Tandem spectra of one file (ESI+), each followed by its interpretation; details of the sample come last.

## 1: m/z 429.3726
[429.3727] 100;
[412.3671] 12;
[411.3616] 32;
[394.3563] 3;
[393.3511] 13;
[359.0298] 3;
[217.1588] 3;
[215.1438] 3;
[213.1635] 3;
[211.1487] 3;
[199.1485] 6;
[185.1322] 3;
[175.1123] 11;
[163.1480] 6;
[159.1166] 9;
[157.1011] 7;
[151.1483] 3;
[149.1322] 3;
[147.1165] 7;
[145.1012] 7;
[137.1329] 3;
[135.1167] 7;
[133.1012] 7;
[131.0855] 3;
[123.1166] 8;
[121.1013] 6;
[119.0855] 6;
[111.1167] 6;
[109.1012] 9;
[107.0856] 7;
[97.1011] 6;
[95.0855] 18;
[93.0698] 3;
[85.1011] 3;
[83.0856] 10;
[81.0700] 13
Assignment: Tentatively CCC(CCC(C)C1CCC2C3C(=O)C=C4CC(O)CCC4(C)C3CCC12C)C(C)C or a related isomer (C29H48O2, [M+H]+). tR 3 s.
Annotated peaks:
81.0700 C6H9+
83.0856 C6H11+
85.1011 C6H13+
93.0698 C7H9+
95.0855 C7H11+
97.1011 C7H13+
107.0856 C8H11+
109.1012 C8H13+
111.1167 C8H15+
119.0855 C9H11+
121.1013 C9H13+
123.1166 C9H15+
131.0855 C10H11+
133.1012 C10H13+
135.1167 C10H15+
137.1329 C10H17+
145.1012 C11H13+
147.1165 C11H15+
149.1322 C11H17+
151.1483 C11H19+
157.1011 C12H13+
159.1166 C12H15+
163.1480 C12H19+
175.1123 C12H15O+
185.1322 C14H17+
199.1485 C15H19+
211.1487 C16H19+
213.1635 C16H21+
215.1438 C15H19O+
217.1588 C15H21O+
393.3511 C29H45+
411.3616 C29H47O+
429.3727 precursor
Ranked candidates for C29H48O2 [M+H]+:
CCC(CCC(C)C1CCC2C3C(=O)C=C4CC(O)CCC4(C)C3CCC12C)C(C)C: 24%
6alpha-hydroxystigmast-4-en-3-one, CCC(CCC(C)C1CCC2C3CC(O)C4=CC(=O)CCC4(C)C3CCC12C)C(C)C: 10%
CCC(CCC(C)C1CCC2C3C(C=O)=C4CC(O)CCC4(C)C3CCC12C)C(C)C: 5%
other: 61%

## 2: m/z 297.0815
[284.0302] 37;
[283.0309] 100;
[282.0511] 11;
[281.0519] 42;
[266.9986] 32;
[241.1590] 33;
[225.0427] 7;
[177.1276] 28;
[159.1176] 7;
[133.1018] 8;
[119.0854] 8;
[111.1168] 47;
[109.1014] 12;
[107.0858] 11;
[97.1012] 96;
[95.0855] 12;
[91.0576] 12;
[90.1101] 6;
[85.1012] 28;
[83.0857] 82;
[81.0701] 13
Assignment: Unknown. tR 4 s.

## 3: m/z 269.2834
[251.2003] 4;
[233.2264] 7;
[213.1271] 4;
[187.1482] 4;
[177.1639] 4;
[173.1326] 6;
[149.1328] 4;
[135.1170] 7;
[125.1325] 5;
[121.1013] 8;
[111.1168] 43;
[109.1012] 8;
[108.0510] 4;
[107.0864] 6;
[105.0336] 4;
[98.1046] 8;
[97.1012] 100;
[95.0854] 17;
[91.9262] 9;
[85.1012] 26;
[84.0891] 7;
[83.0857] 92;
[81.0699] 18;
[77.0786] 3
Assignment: A weak lead: FOH 18:1, C18H36O, [M+H]+. tR 4 s.
Annotated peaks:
81.0699 C6H9+
83.0857 C6H11+
85.1012 C6H13+
95.0854 C7H11+
97.1012 C7H13+
109.1012 C8H13+
111.1168 C8H15+
125.1325 C9H17+

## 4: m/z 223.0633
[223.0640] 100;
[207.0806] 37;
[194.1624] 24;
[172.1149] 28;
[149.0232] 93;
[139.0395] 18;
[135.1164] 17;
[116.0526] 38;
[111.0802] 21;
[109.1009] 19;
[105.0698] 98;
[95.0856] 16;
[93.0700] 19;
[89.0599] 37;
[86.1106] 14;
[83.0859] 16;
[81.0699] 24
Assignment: Unassigned. tR 6 s.

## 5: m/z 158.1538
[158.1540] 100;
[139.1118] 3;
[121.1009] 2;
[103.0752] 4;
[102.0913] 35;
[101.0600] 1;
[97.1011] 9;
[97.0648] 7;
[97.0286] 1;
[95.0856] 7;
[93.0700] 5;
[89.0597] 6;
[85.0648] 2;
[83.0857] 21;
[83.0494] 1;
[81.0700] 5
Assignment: C9H20NO+; most likely C9H19NO as [M+H]+. No structure assigned. tR 6 s.
Annotated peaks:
81.0700 C6H9+
83.0857 C6H11+
85.0648 C5H9O+
95.0856 C7H11+
97.1011 C7H13+
102.0913 C5H12NO+
158.1540 precursor

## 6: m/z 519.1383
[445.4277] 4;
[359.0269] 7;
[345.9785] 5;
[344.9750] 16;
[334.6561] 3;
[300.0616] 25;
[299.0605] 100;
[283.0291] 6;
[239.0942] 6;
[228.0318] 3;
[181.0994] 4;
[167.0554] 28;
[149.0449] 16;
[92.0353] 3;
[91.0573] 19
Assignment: Likely siloxane background ion. tR 6 s.

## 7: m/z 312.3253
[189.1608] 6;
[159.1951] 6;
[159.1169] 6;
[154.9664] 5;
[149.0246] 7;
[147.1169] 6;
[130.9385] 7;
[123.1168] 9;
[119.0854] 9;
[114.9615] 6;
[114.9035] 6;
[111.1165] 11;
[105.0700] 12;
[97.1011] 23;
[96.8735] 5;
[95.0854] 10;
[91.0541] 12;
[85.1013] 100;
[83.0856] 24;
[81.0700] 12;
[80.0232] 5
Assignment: Tentative composition C20H42NO+. tR 7 s.
Annotated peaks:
81.0700 C6H9+
83.0856 C6H11+
85.1013 C6H13+
95.0854 C7H11+
97.1011 C7H13+
111.1165 C8H15+
123.1168 C9H15+

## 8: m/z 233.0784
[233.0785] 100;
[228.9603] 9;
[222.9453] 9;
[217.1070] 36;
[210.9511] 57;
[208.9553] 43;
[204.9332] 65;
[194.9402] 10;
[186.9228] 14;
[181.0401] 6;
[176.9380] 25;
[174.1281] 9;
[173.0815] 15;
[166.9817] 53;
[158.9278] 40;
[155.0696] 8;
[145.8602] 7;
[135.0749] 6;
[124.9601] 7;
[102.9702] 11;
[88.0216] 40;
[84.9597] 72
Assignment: Likely inorganic or metal-containing ion. tR 15 s.

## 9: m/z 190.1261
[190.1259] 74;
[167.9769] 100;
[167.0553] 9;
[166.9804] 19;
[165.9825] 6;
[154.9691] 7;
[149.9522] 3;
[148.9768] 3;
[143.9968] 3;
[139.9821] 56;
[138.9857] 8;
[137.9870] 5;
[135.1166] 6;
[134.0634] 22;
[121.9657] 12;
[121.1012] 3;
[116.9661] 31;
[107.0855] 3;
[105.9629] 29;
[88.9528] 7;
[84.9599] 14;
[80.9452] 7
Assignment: Tentative composition C9H20NOS+. The call may need more than this one scan. Some main peaks are unassigned, so the spectrum may be mixed. tR 15 s.

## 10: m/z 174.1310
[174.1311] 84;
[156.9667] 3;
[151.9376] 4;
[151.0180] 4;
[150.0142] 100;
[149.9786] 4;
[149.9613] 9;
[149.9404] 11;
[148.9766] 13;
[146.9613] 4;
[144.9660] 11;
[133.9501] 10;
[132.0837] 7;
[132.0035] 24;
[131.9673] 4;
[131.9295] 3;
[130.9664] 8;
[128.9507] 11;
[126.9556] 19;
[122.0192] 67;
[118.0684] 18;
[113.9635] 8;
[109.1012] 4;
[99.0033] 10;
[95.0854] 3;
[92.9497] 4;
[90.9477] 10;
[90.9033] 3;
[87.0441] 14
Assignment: Tentative composition C9H20NS+. The call may need more than this one scan. Some main peaks are unassigned, so the spectrum may be mixed. tR 21 s.

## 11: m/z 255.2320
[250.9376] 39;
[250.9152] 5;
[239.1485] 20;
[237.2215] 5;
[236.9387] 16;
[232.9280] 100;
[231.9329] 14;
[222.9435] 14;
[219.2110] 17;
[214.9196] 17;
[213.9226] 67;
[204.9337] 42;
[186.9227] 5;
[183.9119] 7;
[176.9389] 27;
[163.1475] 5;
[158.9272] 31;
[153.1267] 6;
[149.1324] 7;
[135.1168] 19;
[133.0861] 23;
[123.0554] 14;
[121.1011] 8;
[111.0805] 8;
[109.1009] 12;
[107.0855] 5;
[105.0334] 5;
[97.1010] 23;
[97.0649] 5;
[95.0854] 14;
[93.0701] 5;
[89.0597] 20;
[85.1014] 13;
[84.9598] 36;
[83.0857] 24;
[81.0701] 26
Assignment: Composition C16H31O2+; not identified further. A better scan would help confirm this. Some main peaks are unassigned, so the spectrum may be mixed. tR 27 s.

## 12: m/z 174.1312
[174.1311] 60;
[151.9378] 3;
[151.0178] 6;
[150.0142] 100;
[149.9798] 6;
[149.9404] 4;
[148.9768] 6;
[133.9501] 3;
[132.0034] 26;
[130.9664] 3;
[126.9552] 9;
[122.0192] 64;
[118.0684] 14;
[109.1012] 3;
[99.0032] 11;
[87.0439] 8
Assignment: Tentative composition C9H20NS+. The call may need more than this one scan. Some main peaks are unassigned, so the spectrum may be mixed. tR 53 s.

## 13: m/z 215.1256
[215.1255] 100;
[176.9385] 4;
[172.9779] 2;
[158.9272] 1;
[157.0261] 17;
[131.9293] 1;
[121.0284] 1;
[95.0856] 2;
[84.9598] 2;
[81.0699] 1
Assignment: Unassigned. tR 58 s.

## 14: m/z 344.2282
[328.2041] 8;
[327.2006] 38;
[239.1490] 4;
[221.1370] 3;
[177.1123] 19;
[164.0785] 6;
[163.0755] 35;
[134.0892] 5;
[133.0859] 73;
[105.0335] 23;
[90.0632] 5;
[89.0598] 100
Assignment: Likely heptaethylene glycol, OCCOCCOCCOCCOCCOCCOCCO (C14H30O8, [M+NH4]+). tR 61 s.
Annotated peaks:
89.0598 C4H9O2+ (*CCOCCO)
105.0335 C7H5O+
133.0859 C6H13O3+ (*CCOCCOCCO)
163.0755 C10H11O2+
177.1123 C8H17O4+ (*CCOCCOCCOCCO)
327.2006 C14H31O8+
Ranked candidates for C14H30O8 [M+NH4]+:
heptaethylene glycol, OCCOCCOCCOCCOCCOCCOCCO: 88%
other: 12%

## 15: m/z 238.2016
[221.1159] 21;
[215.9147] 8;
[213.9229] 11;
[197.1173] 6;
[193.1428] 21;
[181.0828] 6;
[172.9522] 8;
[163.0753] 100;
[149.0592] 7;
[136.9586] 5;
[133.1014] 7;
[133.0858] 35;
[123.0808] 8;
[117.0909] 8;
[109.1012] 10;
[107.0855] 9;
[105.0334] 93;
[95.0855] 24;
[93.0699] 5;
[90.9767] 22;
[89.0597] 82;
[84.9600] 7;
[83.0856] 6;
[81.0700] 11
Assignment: Tentative composition C11H28NO4+. The call may need more than this one scan. tR 66 s.

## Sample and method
MS platform: Q Exactive
Run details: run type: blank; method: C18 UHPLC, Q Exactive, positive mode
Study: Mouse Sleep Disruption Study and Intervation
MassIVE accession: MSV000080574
